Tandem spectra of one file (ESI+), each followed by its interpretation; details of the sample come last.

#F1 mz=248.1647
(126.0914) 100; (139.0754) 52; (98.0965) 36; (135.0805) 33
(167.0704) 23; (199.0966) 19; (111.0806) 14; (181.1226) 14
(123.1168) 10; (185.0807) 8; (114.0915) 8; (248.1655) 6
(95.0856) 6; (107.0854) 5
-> Ranked ion formulas (unconfirmed): C15H22NO2+ 0.68. Top candidate: [M+H]+ of C15H21NO2. Under C15H22NO2+: peaks explained: 181.1226 C11H17O2+, 139.0754 C8H11O2+, 135.0805 C9H11O+, 126.0914 C7H12NO+, 123.1168 C9H15+, 114.0915 C6H12NO+, 111.0806 C7H11O+, 107.0854 C8H11+, 98.0965 C6H12N+, 95.0856 C7H11+. RT = 6.8 min

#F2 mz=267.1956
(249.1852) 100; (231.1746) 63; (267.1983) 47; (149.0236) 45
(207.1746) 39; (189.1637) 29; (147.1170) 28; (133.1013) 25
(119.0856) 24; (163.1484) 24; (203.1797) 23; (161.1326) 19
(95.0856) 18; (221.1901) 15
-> Likely formula C16H26O3 ([M+H]+, ion C16H27O3+). RT = 8.4 min.
Fragment ions: 267.1983 C16H27O3+ precursor | 249.1852 C16H25O2+ (loss of H2O) | 231.1746 C16H23O+ (loss of 2 H2O) | 221.1901 C15H25O+ (loss of CH2O2) | 207.1746 C14H23O+ (loss of C2H4O2) | 203.1797 C15H23+ (loss of CH2O2 + H2O) | 189.1637 C14H21+ (loss of C2H6O3) | 163.1484 C12H19+ (loss of C4H8O3) | 161.1326 C12H17+ (loss of C4H10O3) | 147.1170 C11H15+ (loss of C5H12O3) | 133.1013 C10H13+ (loss of C6H14O3) | 119.0856 C9H11+ (loss of C7H16O3) | 95.0856 C7H11+ (loss of C9H16O3)

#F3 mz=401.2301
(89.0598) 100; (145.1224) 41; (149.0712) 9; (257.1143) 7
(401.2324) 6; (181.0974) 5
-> Likely formula C19H38O6 ([M+K]+, ion C19H38KO6+). This ion alone may not settle the call. RT = 8.4 min.
Fragment ions: 401.2324 C19H38KO6+ precursor | 257.1143 C11H22KO4+ (loss of C8H16O2) | 145.1224 C8H17O2+ | 89.0598 C4H9O2+

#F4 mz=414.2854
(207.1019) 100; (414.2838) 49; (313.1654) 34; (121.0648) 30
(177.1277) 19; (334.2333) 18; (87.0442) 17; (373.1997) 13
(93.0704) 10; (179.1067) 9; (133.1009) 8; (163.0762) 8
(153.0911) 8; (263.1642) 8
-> Likely formula C22H36O6 ([M+NH4]+, ion C22H40NO6+). RT = 8.9 min.
Structure candidates for C22H36O6 [M+NH4]+, most likely first: CCOCCOCCOCCOC(=O)CCc1cc(C)c(O)c(C(C)(C)C)c1 (in silico) (0.19) | not listed (0.81)
Fragment ions: 414.2838 C22H40NO6+ precursor | 313.1654 C16H25O6+ (loss of C6H15N) | 207.1019 C12H15O3+ | 179.1067 C11H15O2+ | 177.1277 C12H17O+ | 163.0762 C10H11O2+ | 153.0911 C9H13O2+ | 133.1009 C10H13+ | 121.0648 C8H9O+ | 93.0704 C7H9+ | 87.0442 C4H7O2+

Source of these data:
Source given for the study: environmental samples
Acquired on: Q Exactive
Setting: coral reef
Material: reef water dissolved organic matter
Title: Moorea2021 Diel PearlJam Recharge
Tags: Coral reefs, DOM
